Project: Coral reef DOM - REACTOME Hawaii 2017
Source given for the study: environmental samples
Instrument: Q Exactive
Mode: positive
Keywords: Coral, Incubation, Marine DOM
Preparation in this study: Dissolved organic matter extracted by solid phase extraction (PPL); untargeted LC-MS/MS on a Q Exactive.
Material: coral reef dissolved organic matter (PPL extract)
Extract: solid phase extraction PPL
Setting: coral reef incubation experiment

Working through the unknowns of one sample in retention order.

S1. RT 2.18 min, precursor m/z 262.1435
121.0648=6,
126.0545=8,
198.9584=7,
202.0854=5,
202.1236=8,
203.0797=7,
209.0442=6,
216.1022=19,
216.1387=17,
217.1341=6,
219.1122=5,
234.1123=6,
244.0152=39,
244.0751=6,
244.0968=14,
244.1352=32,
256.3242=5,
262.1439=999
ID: Fragments with one fitting formula: 121.0648 C8H9O+.

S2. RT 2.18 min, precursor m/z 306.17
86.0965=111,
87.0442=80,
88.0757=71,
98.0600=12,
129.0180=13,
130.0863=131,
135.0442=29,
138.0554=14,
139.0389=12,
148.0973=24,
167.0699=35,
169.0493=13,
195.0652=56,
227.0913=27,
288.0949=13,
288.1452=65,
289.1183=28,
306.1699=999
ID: Fragments with one fitting formula: 148.0973 C6H14NO3+, 139.0389 C7H7O3+, 138.0554 C7H8NO2+, 130.0863 C6H12NO2+, 98.0600 C5H8NO+, 88.0757 C4H10NO+, 87.0442 C4H7O2+, 86.0965 C5H12N+.

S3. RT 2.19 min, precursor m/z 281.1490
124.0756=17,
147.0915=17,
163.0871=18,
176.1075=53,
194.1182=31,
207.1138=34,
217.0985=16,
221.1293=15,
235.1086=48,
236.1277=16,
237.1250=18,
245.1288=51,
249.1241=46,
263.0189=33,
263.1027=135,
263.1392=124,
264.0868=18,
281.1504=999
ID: Fragments with one fitting formula: 147.0915 C9H11N2+, 124.0756 C7H10NO+.

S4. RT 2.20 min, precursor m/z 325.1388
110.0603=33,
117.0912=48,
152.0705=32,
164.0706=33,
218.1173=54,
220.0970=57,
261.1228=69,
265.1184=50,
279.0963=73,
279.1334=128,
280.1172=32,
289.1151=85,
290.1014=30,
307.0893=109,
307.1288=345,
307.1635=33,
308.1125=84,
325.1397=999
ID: Fragments with one fitting formula: 152.0705 C8H10NO2+, 117.0912 C6H13O2+, 110.0603 C6H8NO+.

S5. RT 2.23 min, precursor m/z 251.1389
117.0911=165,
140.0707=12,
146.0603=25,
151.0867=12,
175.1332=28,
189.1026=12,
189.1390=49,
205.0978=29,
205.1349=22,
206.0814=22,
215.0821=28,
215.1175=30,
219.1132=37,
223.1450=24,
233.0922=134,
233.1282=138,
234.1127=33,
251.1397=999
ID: Fragments with one fitting formula: 151.0867 C8H11N2O+, 140.0707 C7H10NO2+, 117.0911 C6H13O2+.

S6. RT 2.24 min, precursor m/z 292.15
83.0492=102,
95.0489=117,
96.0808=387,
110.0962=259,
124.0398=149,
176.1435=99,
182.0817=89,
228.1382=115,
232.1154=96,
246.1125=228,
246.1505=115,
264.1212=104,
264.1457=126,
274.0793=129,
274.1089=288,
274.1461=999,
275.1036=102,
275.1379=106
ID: Fragments with one fitting formula: 110.0962 C7H12N+, 96.0808 C6H10N+, 83.0492 C5H7O+.

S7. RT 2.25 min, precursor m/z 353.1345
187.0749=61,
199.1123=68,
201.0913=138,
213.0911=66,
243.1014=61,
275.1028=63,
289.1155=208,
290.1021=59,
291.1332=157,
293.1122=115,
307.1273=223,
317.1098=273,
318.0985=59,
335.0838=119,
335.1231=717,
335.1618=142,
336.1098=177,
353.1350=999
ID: No confident match or formula.

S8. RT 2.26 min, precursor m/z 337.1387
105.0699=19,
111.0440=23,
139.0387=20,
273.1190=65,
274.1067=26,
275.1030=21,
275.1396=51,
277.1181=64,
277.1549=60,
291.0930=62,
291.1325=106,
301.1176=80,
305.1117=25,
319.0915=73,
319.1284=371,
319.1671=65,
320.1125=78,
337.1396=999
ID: Fragments with one fitting formula: 111.0440 C6H7O2+, 105.0699 C8H9+.

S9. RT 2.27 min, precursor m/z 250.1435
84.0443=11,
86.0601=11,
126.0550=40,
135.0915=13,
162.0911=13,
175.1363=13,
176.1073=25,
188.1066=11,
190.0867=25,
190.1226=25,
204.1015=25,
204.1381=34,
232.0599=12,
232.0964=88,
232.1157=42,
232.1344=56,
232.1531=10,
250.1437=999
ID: Fragments with one fitting formula: 126.0550 C6H8NO2+, 86.0601 C4H8NO+, 84.0443 C4H6NO+.

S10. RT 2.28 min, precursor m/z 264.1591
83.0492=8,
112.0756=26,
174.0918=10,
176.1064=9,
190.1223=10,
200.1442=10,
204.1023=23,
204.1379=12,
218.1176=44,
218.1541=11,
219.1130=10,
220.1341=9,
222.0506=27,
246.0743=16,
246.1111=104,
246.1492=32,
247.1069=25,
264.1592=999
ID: Fragments with one fitting formula: 112.0756 C6H10NO+, 83.0492 C5H7O+.

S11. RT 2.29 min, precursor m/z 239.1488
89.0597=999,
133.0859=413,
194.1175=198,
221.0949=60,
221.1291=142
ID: Fragments with one fitting formula: 133.0859 C6H13O3+, 89.0597 C4H9O2+.

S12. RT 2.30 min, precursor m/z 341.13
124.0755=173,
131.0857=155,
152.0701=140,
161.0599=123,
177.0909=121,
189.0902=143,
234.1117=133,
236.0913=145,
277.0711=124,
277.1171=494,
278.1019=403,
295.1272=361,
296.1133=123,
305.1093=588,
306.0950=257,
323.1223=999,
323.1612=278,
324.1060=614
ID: Fragments with one fitting formula: 131.0857 C10H11+.

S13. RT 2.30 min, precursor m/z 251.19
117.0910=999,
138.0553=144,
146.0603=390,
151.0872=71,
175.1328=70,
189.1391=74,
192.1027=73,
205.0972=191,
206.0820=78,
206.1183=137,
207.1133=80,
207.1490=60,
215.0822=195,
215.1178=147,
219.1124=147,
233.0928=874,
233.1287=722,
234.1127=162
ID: Not annotated.

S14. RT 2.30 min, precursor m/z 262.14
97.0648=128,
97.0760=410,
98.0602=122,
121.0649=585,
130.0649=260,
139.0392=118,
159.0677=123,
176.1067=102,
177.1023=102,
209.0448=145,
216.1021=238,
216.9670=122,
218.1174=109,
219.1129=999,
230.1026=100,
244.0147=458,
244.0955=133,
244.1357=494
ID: Fragments with one fitting formula: 139.0392 C7H7O3+, 121.0649 C8H9O+, 98.0602 C5H8NO+, 97.0760 C5H9N2+, 97.0648 C6H9O+.

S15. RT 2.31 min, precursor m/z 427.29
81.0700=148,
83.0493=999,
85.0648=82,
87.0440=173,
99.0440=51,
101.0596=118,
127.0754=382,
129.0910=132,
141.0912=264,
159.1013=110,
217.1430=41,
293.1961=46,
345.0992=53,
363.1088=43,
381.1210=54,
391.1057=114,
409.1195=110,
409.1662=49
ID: Fragments with one fitting formula: 141.0912 C8H13O2+, 129.0910 C7H13O2+, 127.0754 C7H11O2+, 101.0596 C5H9O2+, 99.0440 C5H7O2+, 87.0440 C4H7O2+, 85.0648 C5H9O+, 83.0493 C5H7O+, 81.0700 C6H9+.

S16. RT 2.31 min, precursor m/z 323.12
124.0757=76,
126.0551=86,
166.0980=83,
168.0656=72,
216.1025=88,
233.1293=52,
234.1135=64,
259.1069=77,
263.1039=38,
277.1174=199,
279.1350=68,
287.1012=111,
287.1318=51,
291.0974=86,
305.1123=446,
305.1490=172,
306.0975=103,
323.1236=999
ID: Fragments with one fitting formula: 168.0656 C8H10NO3+, 126.0551 C6H8NO2+, 124.0757 C7H10NO+.

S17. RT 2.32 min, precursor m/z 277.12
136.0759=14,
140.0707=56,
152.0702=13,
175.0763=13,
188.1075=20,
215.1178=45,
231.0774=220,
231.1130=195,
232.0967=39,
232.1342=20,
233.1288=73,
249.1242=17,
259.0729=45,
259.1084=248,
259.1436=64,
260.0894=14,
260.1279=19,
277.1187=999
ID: Fragments with one fitting formula: 140.0707 C7H10NO2+, 136.0759 C8H10NO+.

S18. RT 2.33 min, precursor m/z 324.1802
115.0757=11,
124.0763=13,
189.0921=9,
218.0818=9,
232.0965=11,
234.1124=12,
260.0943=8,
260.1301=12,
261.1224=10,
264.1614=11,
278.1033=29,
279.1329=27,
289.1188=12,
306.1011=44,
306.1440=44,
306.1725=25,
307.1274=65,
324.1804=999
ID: Fragments with one fitting formula: 124.0763 C7H10NO+, 115.0757 C6H11O2+.

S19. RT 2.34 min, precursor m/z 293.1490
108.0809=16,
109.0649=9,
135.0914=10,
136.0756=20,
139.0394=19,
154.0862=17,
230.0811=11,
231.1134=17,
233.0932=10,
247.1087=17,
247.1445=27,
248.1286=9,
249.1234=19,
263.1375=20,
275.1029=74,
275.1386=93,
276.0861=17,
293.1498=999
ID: Fragments with one fitting formula: 154.0862 C8H12NO2+, 139.0394 C7H7O3+, 136.0756 C8H10NO+, 135.0914 C8H11N2+, 109.0649 C7H9O+, 108.0809 C7H10N+.

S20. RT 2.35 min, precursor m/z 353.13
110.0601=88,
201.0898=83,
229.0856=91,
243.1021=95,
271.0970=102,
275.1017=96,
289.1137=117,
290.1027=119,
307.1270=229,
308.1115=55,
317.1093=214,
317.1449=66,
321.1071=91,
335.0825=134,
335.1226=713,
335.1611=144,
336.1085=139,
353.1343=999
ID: Likely metal adduct ion.

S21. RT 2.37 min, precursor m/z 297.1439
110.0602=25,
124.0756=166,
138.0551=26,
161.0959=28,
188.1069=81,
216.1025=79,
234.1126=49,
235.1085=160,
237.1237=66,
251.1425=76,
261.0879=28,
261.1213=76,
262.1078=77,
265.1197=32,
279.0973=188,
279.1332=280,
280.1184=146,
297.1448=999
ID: Fragments with one fitting formula: 138.0551 C7H8NO2+, 124.0756 C7H10NO+, 110.0602 C6H8NO+.

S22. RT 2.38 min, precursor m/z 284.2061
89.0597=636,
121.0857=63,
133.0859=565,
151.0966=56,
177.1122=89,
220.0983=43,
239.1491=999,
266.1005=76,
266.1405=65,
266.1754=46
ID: Fragments with one fitting formula: 121.0857 C5H13O3+.

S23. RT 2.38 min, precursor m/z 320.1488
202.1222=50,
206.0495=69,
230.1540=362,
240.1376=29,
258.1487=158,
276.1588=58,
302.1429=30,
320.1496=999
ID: Unassigned.

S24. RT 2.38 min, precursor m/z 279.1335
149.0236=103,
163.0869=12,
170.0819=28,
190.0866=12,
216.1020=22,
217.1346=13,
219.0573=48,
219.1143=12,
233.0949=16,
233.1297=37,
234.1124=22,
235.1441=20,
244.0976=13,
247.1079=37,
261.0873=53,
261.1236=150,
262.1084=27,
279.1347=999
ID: Fragments with one fitting formula: 170.0819 C8H12NO3+.

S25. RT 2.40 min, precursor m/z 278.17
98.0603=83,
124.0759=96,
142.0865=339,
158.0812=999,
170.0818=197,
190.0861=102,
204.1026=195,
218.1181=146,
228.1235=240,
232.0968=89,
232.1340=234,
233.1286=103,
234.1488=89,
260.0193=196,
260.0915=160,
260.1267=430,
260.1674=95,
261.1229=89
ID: Fragments with one fitting formula: 158.0812 C7H12NO3+, 142.0865 C7H12NO2+, 98.0603 C5H8NO+.
